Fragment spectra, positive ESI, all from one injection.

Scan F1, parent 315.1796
84.0438 9 C4H6NO+
84.0844 8
112.9993 7
116.0722 6
117.0631 6
120.0824 20
125.0617 8
130.0657 100 C9H8N+
131.0707 6
136.0792 7
143.0733 7
146.0555 8
166.0914 12
167.0744 9
169.0974 9 C8H13N2O2+
171.0689 7
189.1049 7
242.0405 6
Best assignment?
Ion formula probably C17H23N4O2+. This scan alone may not settle the call. Confidence 0.72. tR 118 s.

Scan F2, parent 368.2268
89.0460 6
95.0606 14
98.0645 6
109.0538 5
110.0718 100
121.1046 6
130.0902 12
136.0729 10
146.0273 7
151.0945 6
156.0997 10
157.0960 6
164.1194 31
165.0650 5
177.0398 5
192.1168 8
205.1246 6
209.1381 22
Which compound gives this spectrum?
Low-mass fragments fit 95.0606 C5H7N2+. tR 105 s.

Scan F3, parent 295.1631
103.0568 14
105.0697 10 C8H9+
120.0797 39 C8H10N+
130.0659 17 C9H8N+
130.0873 15 C6H12NO2+
131.0498 18 C9H7O+
132.0474 10
132.0796 36
144.0782 19
168.0787 12
171.0826 12
174.0942 10
178.0878 11 C10H12NO2+
198.0878 17
216.1022 28 C13H14NO2+ loss of C2H9NO2
234.1097 100
262.1055 50
280.1152 10
What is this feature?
Ion formula probably C15H23N2O4+. This spectrum alone may not be enough to confirm it. Confidence 0.54. tR 68 s.

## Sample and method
Source: Mus musculus
Mass spectrometer: maXis 4G
Study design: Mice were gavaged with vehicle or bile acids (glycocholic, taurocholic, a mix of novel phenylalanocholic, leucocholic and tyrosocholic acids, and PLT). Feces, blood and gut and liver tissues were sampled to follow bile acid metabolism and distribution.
Preparation in this study: Samples extracted with methanol-water (7:3) with sulfadimethoxine internal standard; reverse phase C18 LC-MS on a maXis qTOF, positive electrospray.
Extract: methanol-water (7:3)
Treatment: vehicle
Material: caecum
Dataset: Bile acids gavage experiment
Tags: bile acids, mice
MassIVE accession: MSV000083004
